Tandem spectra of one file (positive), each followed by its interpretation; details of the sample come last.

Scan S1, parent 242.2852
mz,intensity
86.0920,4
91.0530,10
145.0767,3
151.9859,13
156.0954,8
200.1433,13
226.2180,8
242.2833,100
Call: Best ion formula, uncertain: C16H36N+. A better scan would help confirm this. tR 7.6 min.

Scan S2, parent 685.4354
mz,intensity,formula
81.0711,7,C6H9+
89.0605,5,
107.0861,7,C8H11+
120.9685,5,C2H2O4P+
177.1128,5,
303.0136,5,
328.0816,11,
384.1425,5,
496.2689,5,
685.4359,100,C42H63NaO4P+ precursor
Call: Likely Tris(2,4-di-tert-butylphenyl)phosphate, CC(C)(C)c1ccc(OP(=O)(Oc2ccc(C(C)(C)C)cc2C(C)(C)C)Oc2ccc(C(C)(C)C)cc2C(C)(C)C)c(C(C)(C)C)c1 (C42H63O4P, [M+Na]+). Likely class: Organic phosphoric acids and derivatives. Another ion of the same compound would help confirm this. tR 7.6 min.

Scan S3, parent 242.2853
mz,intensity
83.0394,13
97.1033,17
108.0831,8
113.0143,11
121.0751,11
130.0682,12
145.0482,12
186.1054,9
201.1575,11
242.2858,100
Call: Best ion formula, uncertain: C16H36N+. A better scan would help confirm this. tR 7.6 min.

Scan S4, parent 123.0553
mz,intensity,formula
78.0326,11,C5H4N+ (loss of CH3NO)
80.0491,100,C5H6N+ (loss of HNCO)
83.0605,11,
96.0472,13,
98.9526,7,
107.0681,6,
121.0903,5,
123.0558,100,C6H7N2O+ precursor
Call: Likely Nicotinamide, NC(=O)c1cccnc1 (C6H6N2O, [M+H]+). Likely class: Pyridines and derivatives. tR 7.5 min.
Candidates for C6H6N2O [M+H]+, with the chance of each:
  Nicotinamide, NC(=O)c1cccnc1 (0.87)
  other (0.13)

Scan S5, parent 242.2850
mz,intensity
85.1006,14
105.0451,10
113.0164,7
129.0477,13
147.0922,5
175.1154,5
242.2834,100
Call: Best ion formula, uncertain: C16H36N+. tR 7.5 min.

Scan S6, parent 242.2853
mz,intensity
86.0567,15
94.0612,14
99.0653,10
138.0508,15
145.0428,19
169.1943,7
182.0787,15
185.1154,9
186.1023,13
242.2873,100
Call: Best ion formula, uncertain: C16H36N+. A better scan would help confirm this. tR 7.6 min.

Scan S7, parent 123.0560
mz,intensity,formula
80.0498,68,C5H6N+ (loss of HNCO)
83.0593,18,
96.0434,7,C5H6NO+ (loss of HCN)
98.0501,7,
106.0289,8,C6H4NO+ (loss of NH3)
123.0564,100,C6H7N2O+ precursor
Call: [M+H]+ of C6H6N2O; a weak lead is Nicotinamide, NC(=O)c1cccnc1 or something close to it. Likely class: Pyridines and derivatives. tR 7.5 min.
Candidates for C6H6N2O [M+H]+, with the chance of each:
  Nicotinamide, NC(=O)c1cccnc1 (0.48)
  Isonicotinamide, NC(=O)c1ccncc1 (0.14)
  other (0.38)

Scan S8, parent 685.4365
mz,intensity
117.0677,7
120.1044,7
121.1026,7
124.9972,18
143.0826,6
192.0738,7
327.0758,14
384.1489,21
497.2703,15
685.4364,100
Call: Ion formula C42H63NaO4P+; adduct and structure open. Another ion of the same compound would help confirm this. tR 7.6 min.

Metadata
Organism or sample type: Mus musculus
MS platform: maXis
Material: heart tissue
Health: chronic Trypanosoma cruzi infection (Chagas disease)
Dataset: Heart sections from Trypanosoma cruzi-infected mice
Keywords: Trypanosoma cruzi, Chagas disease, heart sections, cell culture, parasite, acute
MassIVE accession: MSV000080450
